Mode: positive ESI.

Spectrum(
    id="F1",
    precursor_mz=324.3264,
    peakList={60.0808: (0.13, "C3H10N+"), 69.0701: (0.22, "C5H9+"), 71.0857: (0.15, "C5H11+"), 81.0701: (0.09, "C6H9+"), 83.0859: (0.28, "C6H11+"), 85.1012: (0.11, "C6H13+"), 86.0603: (0.54, "C4H8NO+"), 95.0859: (0.10, "C7H11+"), 97.1015: (0.24, "C7H13+"), 100.0760: (0.11, "C5H10NO+"), 111.1172: (0.11, "C8H15+"), 114.0918: (0.14, "C6H12NO+"), 128.1073: (0.15, "C7H14NO+"), 142.1230: (0.17, "C8H16NO+"), 156.1391: (0.12, "C9H18NO+"), 184.1700: (0.09, "C11H22NO+"), 282.2803: (0.30, "C18H36NO+ (C3H6 lost)"), 324.3272: (1.00, "C21H42NO+ (precursor)")}
)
Tentatively the lipid FA 16:1 amide of isoamylamine (C21H41NO, [M+H]+). Retention time: 32.6 min.

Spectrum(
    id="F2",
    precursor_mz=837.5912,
    peakList={89.0600: (0.01, "C4H9O2+"), 103.0756: (0.01, "C5H11O2+"), 117.0912: (0.01, "C6H13O2+"), 133.0863: (0.01, "C6H13O3+"), 837.5935: (1.00, "C42H86NaO14+ (precursor)")}
)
C42H86NaO14+; most likely C42H86O14 as [M+Na]+. No structure assigned. Another ion of the same compound would help confirm this. Retention time: 32.6 min.

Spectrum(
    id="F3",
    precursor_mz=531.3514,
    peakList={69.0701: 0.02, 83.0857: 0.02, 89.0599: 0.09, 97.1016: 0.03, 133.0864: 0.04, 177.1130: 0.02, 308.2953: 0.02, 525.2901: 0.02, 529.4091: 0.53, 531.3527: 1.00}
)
Fragments with one fitting formula: 133.0864 C6H13O3+, 97.1016 C7H13+, 89.0599 C4H9O2+. Often a marker: 89.0599 (polyethylene glycol unit); isomers are possible. Retention time: 32.6 min.

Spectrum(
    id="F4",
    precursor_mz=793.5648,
    peakList={89.0598: (0.01, "C4H9O2+"), 117.0913: (0.01, "C6H13O2+"), 133.0864: (0.01, "C6H13O3+"), 793.5668: (1.00, "C40H82NaO13+ (precursor)")}
)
[M+Na]+ of C40H82O13; a weak lead is CCCCCCCCCCCCCCCCOCCOCCOCCOCCOCCOCCOCCOCCOCCOCCOCCOCCO or something close to it. Another ion of the same compound would help confirm this. Retention time: 32.7 min.

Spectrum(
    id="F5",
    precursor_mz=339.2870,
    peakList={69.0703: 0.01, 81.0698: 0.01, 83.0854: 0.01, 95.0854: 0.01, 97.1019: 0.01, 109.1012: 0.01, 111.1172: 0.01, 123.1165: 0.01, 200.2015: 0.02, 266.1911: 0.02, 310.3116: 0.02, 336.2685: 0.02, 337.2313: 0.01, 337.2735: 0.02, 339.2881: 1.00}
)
Composition C19H40NaO3+; not identified further. Another ion of the same compound would help confirm this. Retention time: 32.7 min.

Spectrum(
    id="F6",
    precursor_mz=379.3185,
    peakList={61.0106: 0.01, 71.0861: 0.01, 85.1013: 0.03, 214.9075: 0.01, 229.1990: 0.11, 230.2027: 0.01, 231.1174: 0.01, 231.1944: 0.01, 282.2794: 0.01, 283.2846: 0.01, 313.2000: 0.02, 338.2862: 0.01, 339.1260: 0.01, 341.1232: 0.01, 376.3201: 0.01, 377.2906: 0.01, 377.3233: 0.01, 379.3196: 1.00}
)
Fragments with one fitting formula: 85.1013 C6H13+, 71.0861 C5H11+. Retention time: 33.7 min.

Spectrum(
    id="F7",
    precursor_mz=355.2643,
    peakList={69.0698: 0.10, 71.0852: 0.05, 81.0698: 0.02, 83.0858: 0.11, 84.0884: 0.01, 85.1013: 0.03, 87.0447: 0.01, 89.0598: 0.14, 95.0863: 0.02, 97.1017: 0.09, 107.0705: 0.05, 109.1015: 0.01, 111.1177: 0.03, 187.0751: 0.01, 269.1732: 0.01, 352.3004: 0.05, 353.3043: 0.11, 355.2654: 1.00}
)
Fragments with one fitting formula: 111.1177 C8H15+, 109.1015 C8H13+, 107.0705 C4H11O3+, 97.1017 C7H13+, 95.0863 C7H11+, 89.0598 C4H9O2+, 87.0447 C4H7O2+, 85.1013 C6H13+, 83.0858 C6H11+, 81.0698 C6H9+, 71.0852 C5H11+, 69.0698 C5H9+. Often a marker: 89.0598 (polyethylene glycol unit); isomers are possible. Retention time: 33.7 min.

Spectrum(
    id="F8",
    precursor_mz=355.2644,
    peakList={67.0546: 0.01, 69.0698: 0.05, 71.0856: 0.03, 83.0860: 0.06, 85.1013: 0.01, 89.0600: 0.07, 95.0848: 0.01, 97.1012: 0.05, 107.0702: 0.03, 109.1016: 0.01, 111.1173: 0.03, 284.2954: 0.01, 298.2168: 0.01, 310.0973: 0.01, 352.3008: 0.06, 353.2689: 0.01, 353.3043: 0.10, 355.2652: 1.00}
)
Fragments with one fitting formula: 111.1173 C8H15+, 109.1016 C8H13+, 107.0702 C4H11O3+, 97.1012 C7H13+, 89.0600 C4H9O2+, 85.1013 C6H13+, 83.0860 C6H11+, 71.0856 C5H11+, 69.0698 C5H9+, 67.0546 C5H7+. Often a marker: 89.0600 (polyethylene glycol unit); isomers are possible. Retention time: 33.7 min.

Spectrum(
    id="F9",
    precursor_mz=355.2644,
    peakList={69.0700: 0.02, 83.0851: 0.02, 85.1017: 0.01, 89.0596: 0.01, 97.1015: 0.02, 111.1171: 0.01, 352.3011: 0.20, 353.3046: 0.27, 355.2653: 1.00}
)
Fragments with one fitting formula: 111.1171 C8H15+, 97.1015 C7H13+, 89.0596 C4H9O2+, 83.0851 C6H11+, 69.0700 C5H9+. Retention time: 33.8 min.

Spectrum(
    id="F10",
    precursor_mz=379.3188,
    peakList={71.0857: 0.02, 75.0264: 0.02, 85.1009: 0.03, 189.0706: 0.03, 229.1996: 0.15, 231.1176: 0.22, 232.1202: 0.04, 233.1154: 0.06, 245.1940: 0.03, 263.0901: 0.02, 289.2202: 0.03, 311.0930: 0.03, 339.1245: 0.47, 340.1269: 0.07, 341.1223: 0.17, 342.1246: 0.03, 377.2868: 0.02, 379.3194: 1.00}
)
Fragments with one fitting formula: 85.1009 C6H13+, 71.0857 C5H11+. Retention time: 33.8 min.

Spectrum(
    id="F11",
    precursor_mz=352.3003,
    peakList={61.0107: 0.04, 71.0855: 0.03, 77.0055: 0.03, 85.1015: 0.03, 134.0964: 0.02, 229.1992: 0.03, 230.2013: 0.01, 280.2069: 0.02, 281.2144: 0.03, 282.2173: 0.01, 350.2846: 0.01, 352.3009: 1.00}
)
Fragments with one fitting formula: 134.0964 C9H12N+, 85.1015 C6H13+, 71.0855 C5H11+. Retention time: 33.8 min.

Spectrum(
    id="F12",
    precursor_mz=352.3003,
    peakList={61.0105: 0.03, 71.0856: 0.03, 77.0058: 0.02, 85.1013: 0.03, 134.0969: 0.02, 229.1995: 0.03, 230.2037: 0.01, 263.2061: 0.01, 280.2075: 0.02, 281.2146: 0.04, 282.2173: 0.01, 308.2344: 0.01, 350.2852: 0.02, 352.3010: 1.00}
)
Fragments with one fitting formula: 134.0969 C9H12N+, 85.1013 C6H13+, 71.0856 C5H11+. Retention time: 33.9 min.

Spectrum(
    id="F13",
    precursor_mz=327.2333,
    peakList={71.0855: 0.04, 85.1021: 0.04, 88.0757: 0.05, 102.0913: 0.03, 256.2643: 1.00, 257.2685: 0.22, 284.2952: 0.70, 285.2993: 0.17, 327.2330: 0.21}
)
Tentative composition C17H36NaO2S+. Another ion of the same compound would help confirm this. Retention time: 33.9 min.

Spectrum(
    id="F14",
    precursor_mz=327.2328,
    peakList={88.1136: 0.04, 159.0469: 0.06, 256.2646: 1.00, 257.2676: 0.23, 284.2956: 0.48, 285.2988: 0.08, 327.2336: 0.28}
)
Tentative composition C17H36NaO2S+. Another ion of the same compound would help confirm this. Retention time: 33.9 min.

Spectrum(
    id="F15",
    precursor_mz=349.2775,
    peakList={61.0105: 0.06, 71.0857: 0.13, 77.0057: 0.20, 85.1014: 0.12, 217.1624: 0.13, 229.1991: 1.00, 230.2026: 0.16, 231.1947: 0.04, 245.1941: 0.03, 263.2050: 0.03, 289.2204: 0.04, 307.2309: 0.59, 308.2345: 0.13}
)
Neutral losses: C3H6 to 307.2309. Fragments with one fitting formula: 85.1014 C6H13+, 71.0857 C5H11+. Formula candidates: C19H41O3S+ 0.16. Retention time: 33.9 min.

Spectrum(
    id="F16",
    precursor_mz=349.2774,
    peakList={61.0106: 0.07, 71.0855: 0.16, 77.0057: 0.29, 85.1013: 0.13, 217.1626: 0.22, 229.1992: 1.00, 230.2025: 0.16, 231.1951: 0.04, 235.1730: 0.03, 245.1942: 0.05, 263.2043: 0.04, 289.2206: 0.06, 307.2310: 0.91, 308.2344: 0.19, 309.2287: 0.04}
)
Neutral losses: C3H6 to 307.2310. Fragments with one fitting formula: 85.1013 C6H13+, 71.0855 C5H11+. Formula candidates: C19H41O3S+ 0.25. Retention time: 34.0 min.

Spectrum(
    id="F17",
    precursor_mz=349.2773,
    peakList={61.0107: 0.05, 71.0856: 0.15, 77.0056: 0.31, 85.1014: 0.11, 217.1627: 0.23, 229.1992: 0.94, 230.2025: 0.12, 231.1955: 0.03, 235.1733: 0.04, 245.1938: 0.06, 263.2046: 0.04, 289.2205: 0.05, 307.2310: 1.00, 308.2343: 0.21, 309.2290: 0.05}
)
Neutral losses: C3H6 to 307.2310. Fragments with one fitting formula: 85.1014 C6H13+, 71.0856 C5H11+. Formula candidates: C19H41O3S+ 0.24. Retention time: 34.0 min.

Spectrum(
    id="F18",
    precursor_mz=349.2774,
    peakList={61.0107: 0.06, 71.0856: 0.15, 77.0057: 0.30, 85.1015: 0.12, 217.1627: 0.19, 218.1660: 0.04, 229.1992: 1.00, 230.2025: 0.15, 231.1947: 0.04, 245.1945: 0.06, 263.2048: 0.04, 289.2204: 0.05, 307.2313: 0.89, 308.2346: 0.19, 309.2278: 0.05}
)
Neutral losses: C3H6 to 307.2313. Fragments with one fitting formula: 85.1015 C6H13+, 71.0856 C5H11+. Formula candidates: C19H41O3S+ 0.12. Retention time: 34.0 min.

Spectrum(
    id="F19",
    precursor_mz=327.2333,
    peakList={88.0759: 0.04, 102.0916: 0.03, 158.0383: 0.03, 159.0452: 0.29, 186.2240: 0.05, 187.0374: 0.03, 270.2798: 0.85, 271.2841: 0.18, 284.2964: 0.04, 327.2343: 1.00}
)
Tentative composition C17H36NaO2S+. Another ion of the same compound would help confirm this. Retention time: 34.2 min.

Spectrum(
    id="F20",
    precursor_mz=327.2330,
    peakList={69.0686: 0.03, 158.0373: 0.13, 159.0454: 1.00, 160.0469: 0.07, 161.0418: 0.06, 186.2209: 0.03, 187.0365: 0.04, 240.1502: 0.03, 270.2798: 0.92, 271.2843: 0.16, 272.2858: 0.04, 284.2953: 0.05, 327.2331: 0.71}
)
C17H36NaO2S+; most likely C17H36O2S as [M+Na]+. No structure assigned. Another ion of the same compound would help confirm this. Retention time: 34.2 min.

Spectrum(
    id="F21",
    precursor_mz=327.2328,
    peakList={158.0378: 0.08, 159.0455: (1.00, "C5H12NaO2S+"), 160.0477: 0.08, 270.2801: 0.31, 271.2826: 0.13, 284.2961: 0.05, 327.2337: (0.40, "C17H36NaO2S+ (precursor)")}
)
C17H36NaO2S+; most likely C17H36O2S as [M+Na]+. No structure assigned. Another ion of the same compound would help confirm this. Retention time: 34.2 min.

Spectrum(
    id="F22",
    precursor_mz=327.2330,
    peakList={158.0382: 0.08, 159.0455: (1.00, "C5H12NaO2S+"), 160.0481: 0.08, 161.0417: 0.03, 270.2797: 0.11, 327.2338: (0.27, "C17H36NaO2S+ (precursor)")}
)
C17H36NaO2S+; most likely C17H36O2S as [M+Na]+. No structure assigned. Another ion of the same compound would help confirm this. Retention time: 34.3 min.

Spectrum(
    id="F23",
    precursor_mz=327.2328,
    peakList={158.0375: 0.05, 159.0455: (1.00, "C5H12NaO2S+"), 160.0477: 0.06, 161.0410: 0.04, 270.2792: 0.05, 327.2336: (0.29, "C17H36NaO2S+ (precursor)")}
)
C17H36NaO2S+; most likely C17H36O2S as [M+Na]+. No structure assigned. Another ion of the same compound would help confirm this. Retention time: 34.3 min.

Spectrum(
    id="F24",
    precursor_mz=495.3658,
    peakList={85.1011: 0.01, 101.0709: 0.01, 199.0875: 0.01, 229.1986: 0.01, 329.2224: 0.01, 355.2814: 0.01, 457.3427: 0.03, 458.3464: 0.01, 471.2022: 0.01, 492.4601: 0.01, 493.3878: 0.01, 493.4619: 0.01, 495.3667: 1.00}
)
Fragments with one fitting formula: 101.0709 C4H9N2O+, 85.1011 C6H13+. Retention time: 34.4 min.

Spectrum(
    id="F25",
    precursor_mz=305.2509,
    peakList={57.0697: 0.03, 71.0855: (0.23, "C5H11+"), 77.0056: (0.58, "C2H5OS+"), 85.1013: (0.13, "C6H13+"), 95.0163: 0.03, 217.1627: (0.04, "C12H25OS+ (C5H12O lost)"), 263.2045: (1.00, "C14H31O2S+ (C3H6 lost)"), 264.2079: 0.18, 265.2011: 0.05}
)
C17H37O2S+; most likely C17H36O2S as [M+H]+. No structure assigned. Retention time: 34.5 min.
Ranked candidates for C17H36O2S [M+H]+: CCCCCCCCCCCCS(=O)CCOC(C)C (in silico), p=16%; something else, p=84%

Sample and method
Acquired on: maXis
Preparation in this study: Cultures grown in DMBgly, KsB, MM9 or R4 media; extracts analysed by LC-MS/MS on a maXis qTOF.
Medium: DMBgly
Run type: medium control
Dataset: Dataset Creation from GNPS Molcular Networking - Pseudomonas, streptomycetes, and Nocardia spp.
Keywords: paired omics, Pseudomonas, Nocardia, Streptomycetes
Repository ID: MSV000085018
